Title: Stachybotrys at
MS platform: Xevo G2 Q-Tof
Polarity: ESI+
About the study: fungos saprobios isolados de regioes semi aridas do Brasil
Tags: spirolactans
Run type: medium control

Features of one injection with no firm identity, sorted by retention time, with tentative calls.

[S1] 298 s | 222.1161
138.0549 = 100 [C7H8NO2+ (C5H8O lost)], 94.0645 = 65 [C6H8N+ (C6H8O3 lost)], 82.0642 = 61 [C5H8N+ (C7H8O3 lost)], 148.1121 = 51 [C10H14N+ (C2H2O3 lost)], 110.0605 = 51 [C6H8NO+ (C6H8O2 lost)], 194.1199 = 28, 95.0473 = 27, 113.9637 = 22, 113.0594 = 17 [C6H9O2+ (C6H7NO lost)], 93.0703 = 16 [C7H9+ (C5H7NO3 lost)], 118.0650 = 16 [C8H8N+ (C4H8O3 lost)], 51.0234 = 16 [C4H3+ (C8H13NO3 lost)], 67.0539 = 15 [C5H7+ (C7H9NO3 lost)], 131.9751 = 15, 195.1231 = 15, 81.0708 = 14 [C6H9+ (C6H7NO3 lost)], 149.0239 = 14 [C8H5O3+ (C4H11N lost)], 85.9450 = 14, 106.0631 = 13, 108.0438 = 12 [C6H6NO+ (C6H10O2 lost)], 117.0685 = 12 [C9H9+ (C3H7NO3 lost)], 166.9798 = 12, 65.0382 = 12 [C5H5+ (C7H11NO3 lost)], 120.0856 = 11, 132.0825 = 11, 139.0591 = 10, 121.0636 = 10 [C8H9O+ (C4H7NO2 lost)], 119.0725 = 10
ID: Best ion formula, uncertain: C12H16NO3+. This scan alone may not settle the call.

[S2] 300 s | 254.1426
138.0537 = 100 [C7H8NO2+ (C6H12O2 lost)], 194.1178 = 79 [C11H16NO2+ (C2H4O2 lost)], 148.1111 = 69 [C10H14N+ (C3H6O4 lost)], 110.0597 = 58 [C6H8NO+ (C7H12O3 lost)], 94.0650 = 43 [C6H8N+ (C7H12O4 lost)], 93.0566 = 30 [C6H7N+•], 82.0655 = 20 [C5H8N+ (C8H12O4 lost)], 132.0809 = 15 [C9H10N+ (C4H10O4 lost)], 67.0534 = 15 [C5H7+ (C8H13NO4 lost)], 113.0603 = 14 [C6H9O2+ (C7H11NO2 lost)], 163.0741 = 13 [C10H11O2+ (C3H9NO2 lost)], 176.1066 = 13 [C11H14NO+ (C2H6O3 lost)], 195.1211 = 12, 120.0800 = 11 [C8H10N+ (C5H10O4 lost)], 133.0864 = 10 [C6H13O3+ (C7H7NO lost)], 139.0574 = 9, 95.0685 = 9, 154.0623 = 8, 169.0166 = 8, 107.0701 = 8 [C4H11O3+ (C9H9NO lost)], 55.0540 = 7 [C4H7+ (C9H13NO4 lost)], 108.0421 = 7, 149.1168 = 7, 208.1267 = 7, 166.0454 = 7, 119.0752 = 7, 106.0654 = 7 [C7H8N+ (C6H12O4 lost)], 111.0657 = 7
ID: Best ion formula, uncertain: C13H20NO4+. This scan alone may not settle the call.

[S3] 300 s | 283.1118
167.0610 = 100 [C11H7N2+ (C5H8O3 lost)], 265.0984 = 69 [C16H13N2O2+ (H2O lost)], 206.0809 = 66 [C11H12NO3+ (C5H3N lost)], 140.0518 = 52, 222.0769 = 50 [C14H10N2O+•], 168.0657 = 39, 185.0713 = 37 [C11H9N2O+ (C5H6O2 lost)], 169.0733 = 33 [C8H11NO3+•], 193.0788 = 27, 235.0848 = 25 [C15H11N2O+ (CH4O2 lost)], 211.0908 = 22, 155.0703 = 21 [C8H11O3+ (C8H4N2 lost)], 215.0544 = 20, 69.0701 = 20 [C5H9+], 182.0833 = 19 [C12H10N2+•], 196.1004 = 19 [C13H12N2+•], 158.0578 = 19, 207.0872 = 19, 247.0857 = 18 [C16H11N2O+ (2 H2O lost)], 203.1454 = 18, 191.1521 = 17, 103.0541 = 16 [C8H7+ (C8H8N2O3 lost)], 105.0677 = 16, 155.9747 = 16, 223.0854 = 16 [C14H11N2O+ (C2H4O2 lost)], 237.0973 = 15, 170.0790 = 15, 246.9860 = 14
ID: Best ion formula, uncertain: C16H15N2O3+. This scan alone may not settle the call.

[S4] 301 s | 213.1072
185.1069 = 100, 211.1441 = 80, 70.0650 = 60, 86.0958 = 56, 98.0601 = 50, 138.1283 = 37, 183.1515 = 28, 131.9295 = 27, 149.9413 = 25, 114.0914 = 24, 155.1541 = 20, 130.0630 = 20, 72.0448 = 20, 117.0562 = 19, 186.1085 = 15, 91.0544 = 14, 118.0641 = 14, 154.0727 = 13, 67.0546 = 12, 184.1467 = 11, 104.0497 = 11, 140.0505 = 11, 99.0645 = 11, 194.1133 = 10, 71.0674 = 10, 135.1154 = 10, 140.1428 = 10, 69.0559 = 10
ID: By mass alone: 138.1283 C9H16N+, 91.0544 C7H7+, 72.0448 C3H6NO+, 70.0650 C4H8N+, 67.0546 C5H7+. Formula: undetermined. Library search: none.

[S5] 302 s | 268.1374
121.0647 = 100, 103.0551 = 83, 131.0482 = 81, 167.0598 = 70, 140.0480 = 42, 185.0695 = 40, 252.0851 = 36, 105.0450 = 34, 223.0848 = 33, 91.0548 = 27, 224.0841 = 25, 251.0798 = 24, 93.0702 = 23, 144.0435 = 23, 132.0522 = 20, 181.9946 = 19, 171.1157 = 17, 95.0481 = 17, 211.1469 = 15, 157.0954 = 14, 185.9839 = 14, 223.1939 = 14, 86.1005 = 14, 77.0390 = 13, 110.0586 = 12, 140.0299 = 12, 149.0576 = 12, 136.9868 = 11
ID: Best ion formula, uncertain: C17H18NO2+.

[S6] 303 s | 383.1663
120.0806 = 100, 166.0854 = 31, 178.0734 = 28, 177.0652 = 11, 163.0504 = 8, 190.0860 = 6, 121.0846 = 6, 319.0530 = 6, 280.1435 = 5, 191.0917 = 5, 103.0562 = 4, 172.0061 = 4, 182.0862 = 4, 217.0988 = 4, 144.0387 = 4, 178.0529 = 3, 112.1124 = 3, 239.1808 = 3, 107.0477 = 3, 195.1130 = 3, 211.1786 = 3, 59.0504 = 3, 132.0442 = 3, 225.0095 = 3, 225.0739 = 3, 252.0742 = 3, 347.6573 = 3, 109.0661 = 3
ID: By mass alone: 120.0806 C8H10N+. Ranked ion formulas (unconfirmed): C18H27N2O5S+, score 0.13. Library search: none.

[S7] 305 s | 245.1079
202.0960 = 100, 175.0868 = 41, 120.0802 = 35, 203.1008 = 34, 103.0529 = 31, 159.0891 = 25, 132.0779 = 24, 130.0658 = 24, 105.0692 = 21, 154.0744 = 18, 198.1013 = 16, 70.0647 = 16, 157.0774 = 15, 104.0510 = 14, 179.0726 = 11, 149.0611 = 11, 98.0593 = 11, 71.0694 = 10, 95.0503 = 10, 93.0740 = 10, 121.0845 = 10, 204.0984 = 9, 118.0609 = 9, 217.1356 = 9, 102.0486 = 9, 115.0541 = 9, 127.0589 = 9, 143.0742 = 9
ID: By mass alone: 120.0802 C8H10N+, 115.0541 C9H7+, 105.0692 C8H9+, 70.0647 C4H8N+. Formula: undetermined. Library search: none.

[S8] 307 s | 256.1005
182.0955 = 100 [C13H12N+ (C2H2O3 lost)], 180.0796 = 85 [C13H10N+ (C2H4O3 lost)], 228.1012 = 72 [C14H14NO2+ (CO lost)], 210.0919 = 41 [C14H12NO+ (CH2O2 lost)], 167.0727 = 34 [C12H9N+•], 165.0702 = 31 [C13H9+ (C2H5NO3 lost)], 115.0538 = 24 [C9H7+ (C6H7NO3 lost)], 170.0946 = 23, 138.0556 = 19 [C7H8NO2+ (C8H6O lost)], 91.0545 = 19 [C7H7+ (C8H7NO3 lost)], 168.0793 = 18 [C12H10N+ (C3H4O3 lost)], 105.0330 = 17 [C7H5O+ (C8H9NO2 lost)], 181.0865 = 16, 216.1011 = 15, 194.1168 = 14, 141.0669 = 13, 183.0986 = 12, 229.1044 = 12, 116.0591 = 10, 197.0774 = 10, 103.0557 = 10, 163.0726 = 9, 211.0935 = 9, 169.0919 = 8, 154.0650 = 7 [C11H8N+ (C4H6O3 lost)], 95.0475 = 7, 155.0620 = 7, 166.0635 = 7
ID: [M+H]+ of C15H13NO3; best candidate, uncertain: O=Cc1ccc2n1C(Cc1ccccc1)C(=O)OC2.
Ranked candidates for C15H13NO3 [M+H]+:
O=Cc1ccc2n1C(Cc1ccccc1)C(=O)OC2, p=0.58
O=C(O)Cc1cc2c([nH]1)C(=O)c1ccccc1CC2, p=0.04
other, p=0.38

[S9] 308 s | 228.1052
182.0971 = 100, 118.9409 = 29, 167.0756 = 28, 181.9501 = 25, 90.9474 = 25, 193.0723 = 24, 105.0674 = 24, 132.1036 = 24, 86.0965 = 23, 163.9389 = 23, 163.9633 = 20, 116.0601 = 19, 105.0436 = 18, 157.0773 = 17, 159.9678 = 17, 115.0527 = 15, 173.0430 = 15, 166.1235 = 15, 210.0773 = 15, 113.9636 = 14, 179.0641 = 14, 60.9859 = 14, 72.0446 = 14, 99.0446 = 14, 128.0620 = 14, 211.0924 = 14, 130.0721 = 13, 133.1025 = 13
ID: Losses from the precursor: CH2O2 to 182.0971. By mass alone: 99.0446 C5H7O2+, 86.0965 C5H12N+, 72.0446 C3H6NO+. Ranked ion formulas (unconfirmed): C14H14NO2+, score 0.11. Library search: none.

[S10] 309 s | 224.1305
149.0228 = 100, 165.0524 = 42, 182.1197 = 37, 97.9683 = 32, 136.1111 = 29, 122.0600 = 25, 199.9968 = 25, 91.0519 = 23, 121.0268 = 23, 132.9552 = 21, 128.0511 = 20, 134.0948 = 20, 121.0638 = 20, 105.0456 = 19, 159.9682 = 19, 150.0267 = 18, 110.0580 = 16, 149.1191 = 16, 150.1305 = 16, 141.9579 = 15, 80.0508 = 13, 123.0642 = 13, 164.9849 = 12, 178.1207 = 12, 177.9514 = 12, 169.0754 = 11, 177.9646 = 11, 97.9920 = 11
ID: Best ion formula, uncertain: C12H18NO3+. Much of the strong signal is not assigned to this ion.

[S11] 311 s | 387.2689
387.2638 = 100 [precursor], 177.0653 = 41 [C9H9N2O2+], 369.2538 = 21 [C23H33N2O2+ (H2O lost)], 178.0715 = 20, 189.0663 = 18 [C10H9N2O2+ (C13H26O lost)], 203.0815 = 14 [C11H11N2O2+ (C12H24O lost)], 217.0973 = 8 [C12H13N2O2+ (C11H22O lost)], 385.2437 = 7, 215.1194 = 5, 149.0716 = 5 [C8H9N2O+], 132.0446 = 4 [C8H6NO+], 190.0667 = 3, 178.0524 = 3, 160.0386 = 3 [C9H6NO2+], 213.1038 = 3, 370.2584 = 3, 150.0549 = 2 [C8H8NO2+], 197.1301 = 2, 151.0641 = 2, 163.0478 = 2, 172.0393 = 2, 121.0785 = 2, 204.0896 = 2, 122.0580 = 2, 135.0548 = 2, 231.1148 = 2, 301.1873 = 1, 136.0616 = 1
ID: Likely formula C23H34N2O3 ([M+H]+, ion C23H35N2O3+).

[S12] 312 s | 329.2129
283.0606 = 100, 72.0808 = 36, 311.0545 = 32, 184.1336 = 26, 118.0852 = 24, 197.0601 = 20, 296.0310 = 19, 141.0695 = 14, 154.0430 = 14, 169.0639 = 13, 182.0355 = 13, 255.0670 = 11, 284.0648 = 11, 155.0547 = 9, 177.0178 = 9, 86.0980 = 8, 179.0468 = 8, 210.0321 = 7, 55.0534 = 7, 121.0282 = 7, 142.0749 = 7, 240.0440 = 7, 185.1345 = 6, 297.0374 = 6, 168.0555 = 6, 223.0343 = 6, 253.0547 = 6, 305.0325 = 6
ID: By mass alone: 141.0695 C11H9+, 118.0852 C5H12NO2+, 72.0808 C4H10N+, 55.0534 C4H7+. Formula: undetermined. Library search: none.

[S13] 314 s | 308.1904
136.0752 = 100 [C8H10NO+ (C9H16O3 lost)], 182.0813 = 51 [C9H12NO3+ (C8H14O lost)], 165.0546 = 39 [C9H9O3+ (C8H17NO lost)], 91.0532 = 27 [C7H7+], 119.0495 = 21 [C8H7O+ (C9H19NO3 lost)], 123.0450 = 17, 127.1101 = 10, 264.1712 = 8, 120.0820 = 8, 137.0779 = 7, 95.0494 = 6 [C6H7O+], 183.0874 = 6, 147.0466 = 6, 166.0602 = 6, 144.0841 = 5, 217.0870 = 5, 105.0682 = 4, 233.1538 = 4 [C15H21O2+ (C2H5NO2 lost)], 150.0904 = 4 [C9H12NO+ (C8H14O3 lost)], 120.0439 = 4, 247.0863 = 4, 91.9606 = 3, 121.0663 = 3, 108.0561 = 3, 124.0476 = 3, 164.0691 = 3, 193.9566 = 3, 109.1001 = 3
ID: Best ion formula, uncertain: C17H26NO4+. This scan alone may not settle the call.
Ranked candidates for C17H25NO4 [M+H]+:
Tyr-C8:0, CCCCCCCC(=O)NC(Cc1ccc(O)cc1)C(=O)O, p=0.16
other, p=0.84

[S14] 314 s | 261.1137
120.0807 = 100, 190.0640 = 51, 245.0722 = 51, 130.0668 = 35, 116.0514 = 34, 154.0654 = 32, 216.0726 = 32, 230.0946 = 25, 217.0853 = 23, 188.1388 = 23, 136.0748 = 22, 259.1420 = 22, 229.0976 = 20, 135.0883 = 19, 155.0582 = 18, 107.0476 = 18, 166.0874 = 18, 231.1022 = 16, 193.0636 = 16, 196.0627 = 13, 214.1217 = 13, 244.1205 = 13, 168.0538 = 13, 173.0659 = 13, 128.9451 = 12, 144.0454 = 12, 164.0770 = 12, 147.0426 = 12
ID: By mass alone: 120.0807 C8H10N+. Formula: undetermined. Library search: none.

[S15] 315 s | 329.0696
283.0598 = 100 [C16H11O5+ (CH2O2 lost)], 311.0557 = 23 [C17H11O6+ (H2O lost)], 72.0809 = 20, 118.0864 = 15, 296.0299 = 13, 184.1327 = 9, 197.0620 = 9, 177.0181 = 8 [C9H5O4+ (C8H8O3 lost)], 141.0690 = 8 [C11H9+ (C6H4O7 lost)], 144.0435 = 7, 154.0441 = 7, 169.0643 = 7 [C12H9O+ (C5H4O6 lost)], 286.1431 = 6, 240.0421 = 6, 284.0646 = 6, 86.0968 = 5, 115.0547 = 5 [C9H7+], 55.0528 = 5, 185.0597 = 4 [C12H9O2+ (C5H4O5 lost)], 241.0476 = 4 [C14H9O4+ (C3H4O3 lost)], 212.0509 = 4, 125.0973 = 4, 159.1159 = 4, 165.0700 = 4 [C13H9+ (C4H4O7 lost)], 168.0606 = 4, 119.0840 = 4, 153.0723 = 4, 255.0724 = 4
ID: Best ion formula, uncertain: C17H13O7+.

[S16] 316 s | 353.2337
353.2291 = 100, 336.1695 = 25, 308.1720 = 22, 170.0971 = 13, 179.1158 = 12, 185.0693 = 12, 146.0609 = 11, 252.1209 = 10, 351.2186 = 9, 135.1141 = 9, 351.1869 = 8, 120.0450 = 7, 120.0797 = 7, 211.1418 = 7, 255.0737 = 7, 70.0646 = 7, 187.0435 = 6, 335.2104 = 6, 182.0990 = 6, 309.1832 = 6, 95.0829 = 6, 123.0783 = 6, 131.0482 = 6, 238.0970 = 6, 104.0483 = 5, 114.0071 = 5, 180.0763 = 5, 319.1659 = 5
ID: Losses from the precursor: C2H7N to 308.1720. By mass alone: 170.0971 C12H12N+, 70.0646 C4H8N+. Formula: undetermined. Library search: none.

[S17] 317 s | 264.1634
120.0809 = 100 [C8H10N+ (C7H12O3 lost)], 166.0856 = 29 [C9H12NO2+ (C6H10O lost)], 103.0532 = 24 [C8H7+ (C7H15NO3 lost)], 121.0838 = 9, 71.0855 = 5 [C5H11+ (C10H11NO3 lost)], 216.0674 = 4, 245.0731 = 4, 167.0881 = 3, 190.0656 = 3, 149.0614 = 3, 131.0495 = 2, 93.0684 = 2, 244.0619 = 2
ID: [M+H]+ of C15H21NO3; a weak lead is 2-(4-methylpentanoylamino)-3-phenylpropanoic acid, CC(C)CCC(=O)NC(Cc1ccccc1)C(=O)O or something close to it.

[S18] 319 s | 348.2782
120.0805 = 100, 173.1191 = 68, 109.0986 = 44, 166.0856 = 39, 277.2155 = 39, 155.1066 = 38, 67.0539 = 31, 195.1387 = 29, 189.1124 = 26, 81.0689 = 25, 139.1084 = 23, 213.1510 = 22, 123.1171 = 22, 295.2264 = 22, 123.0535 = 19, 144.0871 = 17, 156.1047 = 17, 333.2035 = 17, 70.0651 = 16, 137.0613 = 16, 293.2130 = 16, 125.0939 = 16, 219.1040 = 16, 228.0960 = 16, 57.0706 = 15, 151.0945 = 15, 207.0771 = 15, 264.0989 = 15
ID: Best ion formula, uncertain: C18H38NO5+. This spectrum alone may not be enough to confirm it.

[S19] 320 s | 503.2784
178.0494 = 100 [C9H8NO3+], 179.0560 = 48, 485.2614 = 38 [C27H37N2O6+ (H2O lost)], 276.1226 = 29 [C15H18NO4+], 190.0503 = 22 [C10H8NO3+], 216.0654 = 22 [C12H10NO3+], 218.0810 = 20 [C12H12NO3+], 368.2211 = 20 [C23H30NO3+ (C4H9NO4 lost)], 402.2270 = 18 [C23H32NO5+ (C4H7NO2 lost)], 486.2640 = 16, 302.1409 = 15, 316.1559 = 12 [C18H22NO4+ (C9H17NO3 lost)], 277.1260 = 10, 232.0975 = 10 [C13H14NO3+], 385.2290 = 9 [C26H29N2O+ (CH10O6 lost)], 328.1525 = 9 [C19H22NO4+ (C8H17NO3 lost)], 246.1129 = 8 [C14H16NO3+], 147.1147 = 8, 109.1005 = 7 [C8H13+], 189.1594 = 7 [C9H21N2O2+], 219.0770 = 7 [C11H11N2O3+], 236.0912 = 7 [C12H14NO4+], 247.1161 = 7 [C11H19O6+], 384.2122 = 7, 304.1476 = 7, 248.1266 = 6 [C14H18NO3+], 317.1566 = 6 [C15H25O7+ (C12H14N2 lost)], 96.0440 = 6 [C5H6NO+]
ID: Best ion formula, uncertain: C27H39N2O7+.
